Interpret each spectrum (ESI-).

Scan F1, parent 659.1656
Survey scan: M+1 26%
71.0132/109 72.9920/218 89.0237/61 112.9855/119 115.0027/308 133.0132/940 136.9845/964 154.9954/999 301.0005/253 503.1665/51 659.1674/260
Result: No confident match or formula. RT 1.7 min. Collision energy 40.

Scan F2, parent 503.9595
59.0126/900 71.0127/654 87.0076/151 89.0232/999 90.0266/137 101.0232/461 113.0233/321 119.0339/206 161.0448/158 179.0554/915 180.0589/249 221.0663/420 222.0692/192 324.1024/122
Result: No confident match or formula. The spectrum may be mixed. RT 1.5 min. Collision energy 40.

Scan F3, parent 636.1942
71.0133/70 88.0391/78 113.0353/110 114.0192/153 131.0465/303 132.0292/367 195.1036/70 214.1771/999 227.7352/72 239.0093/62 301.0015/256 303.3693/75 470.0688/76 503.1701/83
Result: Unknown. RT 1.5 min. Collision energy 40.

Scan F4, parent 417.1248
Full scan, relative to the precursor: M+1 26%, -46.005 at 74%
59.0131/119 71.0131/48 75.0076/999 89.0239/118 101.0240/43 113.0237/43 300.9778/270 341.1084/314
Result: Best ion formula, uncertain: C14H25O14-. This scan alone may not settle the call. RT 1.5 min. Collision energy 40.
Peaks:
59.0131 C2H3O2-
71.0131 C3H3O2-
75.0076 C2H3O3-
89.0239 C3H5O3-
101.0240 C4H5O3-
113.0237 C5H5O3-

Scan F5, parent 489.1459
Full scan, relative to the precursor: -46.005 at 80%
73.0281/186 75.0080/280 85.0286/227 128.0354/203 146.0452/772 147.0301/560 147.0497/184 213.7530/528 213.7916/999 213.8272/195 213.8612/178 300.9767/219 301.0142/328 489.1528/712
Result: Unknown. RT 1.5 min. Collision energy 40.

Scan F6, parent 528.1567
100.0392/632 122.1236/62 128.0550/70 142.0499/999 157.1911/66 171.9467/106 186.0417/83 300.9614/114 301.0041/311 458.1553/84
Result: No confident match or formula. RT 1.5 min. Collision energy 40.

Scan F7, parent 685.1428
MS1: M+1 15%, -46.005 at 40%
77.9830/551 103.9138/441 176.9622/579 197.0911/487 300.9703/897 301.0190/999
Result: Likely inorganic or metal-containing ion. RT 1.7 min. Collision energy 40.

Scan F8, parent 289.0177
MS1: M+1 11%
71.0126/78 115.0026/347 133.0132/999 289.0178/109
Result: Best ion formula, uncertain: C10H9O10-. RT 1.6 min. Collision energy 40.
Peaks:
71.0126 C3H3O2-
115.0026 C4H3O4-
133.0132 C4H5O5-
289.0178 precursor
Structure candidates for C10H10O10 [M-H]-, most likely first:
O=CCC1(O)CC(=O)OC(C(=O)O)CC(=O)OOC1=O, p=10%
1,4,7,10,13-pentaoxacyclopentadecane-2,5,8,11,14-pentone, O=C1COC(=O)COC(=O)COC(=O)COC(=O)CO1, p=4%
none of these, p=86%

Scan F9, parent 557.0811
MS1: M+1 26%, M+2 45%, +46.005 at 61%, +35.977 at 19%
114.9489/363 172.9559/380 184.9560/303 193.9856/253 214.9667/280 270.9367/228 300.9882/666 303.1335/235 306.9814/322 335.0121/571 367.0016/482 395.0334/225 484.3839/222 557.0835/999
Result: Likely inorganic or metal-containing ion. This scan alone may not settle the call. RT 1.7 min. Collision energy 40.

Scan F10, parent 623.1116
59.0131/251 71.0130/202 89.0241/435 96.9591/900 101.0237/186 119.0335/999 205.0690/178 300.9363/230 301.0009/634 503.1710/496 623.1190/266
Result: No confident match or formula. The spectrum may be mixed. RT 1.6 min. Collision energy 40.

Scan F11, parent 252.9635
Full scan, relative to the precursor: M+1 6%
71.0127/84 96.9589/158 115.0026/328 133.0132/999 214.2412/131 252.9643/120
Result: Not annotated. RT 1.8 min. Collision energy 40.

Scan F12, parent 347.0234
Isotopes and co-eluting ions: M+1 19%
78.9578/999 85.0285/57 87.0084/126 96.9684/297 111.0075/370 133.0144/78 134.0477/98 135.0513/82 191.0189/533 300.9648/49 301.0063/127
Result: Reads as magnesium adduct ion (MgC8H16O11Cl-). RT 1.7 min. Collision energy 40.

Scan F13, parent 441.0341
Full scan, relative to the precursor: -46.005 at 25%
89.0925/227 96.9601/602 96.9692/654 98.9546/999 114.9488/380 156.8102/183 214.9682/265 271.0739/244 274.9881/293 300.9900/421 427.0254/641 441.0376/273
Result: Likely inorganic or metal-containing ion. RT 1.7 min. Collision energy 40.

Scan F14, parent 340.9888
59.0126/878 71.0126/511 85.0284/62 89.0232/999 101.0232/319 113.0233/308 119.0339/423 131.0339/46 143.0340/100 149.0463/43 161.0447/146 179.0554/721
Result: Ranked ion formulas (unconfirmed): C11H10BrN4O4- 0.09. The spectrum may be mixed. RT 1.5 min. Collision energy 40.

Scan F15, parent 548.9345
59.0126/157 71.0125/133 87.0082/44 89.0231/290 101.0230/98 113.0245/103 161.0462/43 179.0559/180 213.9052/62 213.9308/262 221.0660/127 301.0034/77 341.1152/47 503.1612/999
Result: Unknown. The spectrum may be mixed. RT 1.7 min. Collision energy 40.

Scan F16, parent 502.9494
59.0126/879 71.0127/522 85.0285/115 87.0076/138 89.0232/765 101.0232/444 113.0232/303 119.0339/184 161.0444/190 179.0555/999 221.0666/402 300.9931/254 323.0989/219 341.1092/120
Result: Ranked ion formulas (unconfirmed): C10H9N4O16P2- 0.62. If right, neutral C10H10N4O16P2, [M-H]-. Assuming C10H9N4O16P2-: assigned ions: 300.9931 C9H5N2O10-, 179.0555 C7H7N4O2-, 113.0232 C5H5O3-, 101.0232 C4H5O3-, 89.0232 C3H5O3-, 87.0076 C3H3O3-, 85.0285 C4H5O2-, 71.0127 C3H3O2-, 59.0126 C2H3O2-. The spectrum may be mixed. RT 1.5 min. Collision energy 40.

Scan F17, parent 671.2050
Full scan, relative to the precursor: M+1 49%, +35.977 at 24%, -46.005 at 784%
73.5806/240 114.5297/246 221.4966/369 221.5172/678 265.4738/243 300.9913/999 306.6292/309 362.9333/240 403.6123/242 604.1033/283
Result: The ion is C26H39O20-. This ion alone may not settle the call. Some main peaks are unassigned, so the spectrum may be mixed. RT 1.6 min. Collision energy 40.

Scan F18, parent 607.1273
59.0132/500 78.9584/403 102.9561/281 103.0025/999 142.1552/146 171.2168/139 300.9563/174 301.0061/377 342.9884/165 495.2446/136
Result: No confident match or formula. The spectrum may be mixed. RT 1.6 min. Collision energy 40.

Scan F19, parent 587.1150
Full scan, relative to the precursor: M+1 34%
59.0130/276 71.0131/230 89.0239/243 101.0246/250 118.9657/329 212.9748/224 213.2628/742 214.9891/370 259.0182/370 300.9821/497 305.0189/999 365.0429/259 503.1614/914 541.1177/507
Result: No confident match or formula. RT 1.6 min. Collision energy 40.

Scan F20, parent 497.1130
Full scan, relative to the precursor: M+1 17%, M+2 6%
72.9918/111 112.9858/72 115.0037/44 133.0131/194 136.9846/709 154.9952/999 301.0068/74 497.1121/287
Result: Best ion formula, uncertain: C16H26NaO16-. This ion alone may not settle the call. RT 1.6 min. Collision energy 40.
Peaks:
72.9918 C2HO3-
112.9858 C2H2NaO4-
115.0037 C4H3O4-
133.0131 C4H5O5-
136.9846 C4H2NaO4-
154.9952 C4H4NaO5-
497.1121 precursor

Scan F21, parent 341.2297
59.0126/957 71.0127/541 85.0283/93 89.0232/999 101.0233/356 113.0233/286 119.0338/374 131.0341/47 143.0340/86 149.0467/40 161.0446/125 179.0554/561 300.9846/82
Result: Not annotated. The spectrum may be mixed. RT 1.5 min. Collision energy 40.

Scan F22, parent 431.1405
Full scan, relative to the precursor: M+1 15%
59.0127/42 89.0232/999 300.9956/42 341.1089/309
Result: Best ion formula, uncertain: C15H27O14-. RT 1.6 min. Collision energy 40.
Peaks:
59.0127 C2H3O2-
89.0232 C3H5O3-

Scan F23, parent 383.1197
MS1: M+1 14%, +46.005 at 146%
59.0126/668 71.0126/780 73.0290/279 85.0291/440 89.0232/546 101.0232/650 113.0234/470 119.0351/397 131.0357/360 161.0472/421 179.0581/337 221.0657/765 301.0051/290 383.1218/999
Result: Neutral losses: C6H10O5 to 221.0657, C12H20O10 to 59.0126. RT 1.6 min. Collision energy 40.

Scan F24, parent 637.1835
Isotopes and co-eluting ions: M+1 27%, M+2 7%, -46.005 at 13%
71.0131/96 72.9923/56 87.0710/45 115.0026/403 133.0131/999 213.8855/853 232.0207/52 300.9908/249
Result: Best ion formula, uncertain: C22H37O21-. This ion alone may not settle the call. RT 1.5 min. Collision energy 40.
Peaks:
71.0131 C3H3O2-
72.9923 C2HO3-
115.0026 C4H3O4-
133.0131 C4H5O5-

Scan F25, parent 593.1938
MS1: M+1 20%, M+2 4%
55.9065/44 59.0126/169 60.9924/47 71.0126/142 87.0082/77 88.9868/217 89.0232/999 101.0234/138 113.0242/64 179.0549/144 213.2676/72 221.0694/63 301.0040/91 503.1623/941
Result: Best ion formula, uncertain: C21H37O19-. RT 1.6 min. Collision energy 40.
Peaks:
59.0126 C2H3O2-
60.9924 CHO3-
71.0126 C3H3O2-
87.0082 C3H3O3-
88.9868 C2HO4-
89.0232 C3H5O3-
101.0234 C4H5O3-
113.0242 C5H5O3-
179.0549 C6H11O6-
301.0040 C7H9O13-

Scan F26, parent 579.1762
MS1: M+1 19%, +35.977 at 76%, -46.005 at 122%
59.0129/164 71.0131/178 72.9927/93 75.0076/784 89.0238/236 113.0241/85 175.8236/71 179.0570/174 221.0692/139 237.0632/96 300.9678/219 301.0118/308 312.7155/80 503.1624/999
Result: Unassigned. RT 1.5 min. Collision energy 40.

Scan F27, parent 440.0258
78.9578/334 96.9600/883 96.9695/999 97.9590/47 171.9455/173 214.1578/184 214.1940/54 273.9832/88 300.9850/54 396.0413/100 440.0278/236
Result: Likely inorganic or metal-containing ion. The spectrum may be mixed. RT 1.6 min. Collision energy 40.

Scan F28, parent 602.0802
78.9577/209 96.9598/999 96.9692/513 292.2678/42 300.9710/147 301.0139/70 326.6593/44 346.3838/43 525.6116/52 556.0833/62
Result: Likely inorganic or metal-containing ion. The spectrum may be mixed. RT 1.8 min. Collision energy 40.

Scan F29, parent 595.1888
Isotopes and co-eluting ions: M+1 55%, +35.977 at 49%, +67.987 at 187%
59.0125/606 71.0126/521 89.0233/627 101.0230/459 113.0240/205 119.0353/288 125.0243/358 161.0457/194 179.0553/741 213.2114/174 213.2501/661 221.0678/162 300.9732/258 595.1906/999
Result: No annotation. RT 1.5 min. Collision energy 40.

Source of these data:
Species: Triticum aestivum
Mass spectrometer: Thermo Q Exactive HF-X Orbitrap
Preparation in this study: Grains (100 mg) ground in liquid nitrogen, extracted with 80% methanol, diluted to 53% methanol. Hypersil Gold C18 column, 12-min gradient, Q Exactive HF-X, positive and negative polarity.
Material: grain
Method: negative polarity, C18
Strain: Zhengmai 7698
Extract: 80% methanol
Run details: chromatography: Reversed phase; Thermo Hypersil GOLD C18 (100 x 2.1mm, 1.9um)
Title: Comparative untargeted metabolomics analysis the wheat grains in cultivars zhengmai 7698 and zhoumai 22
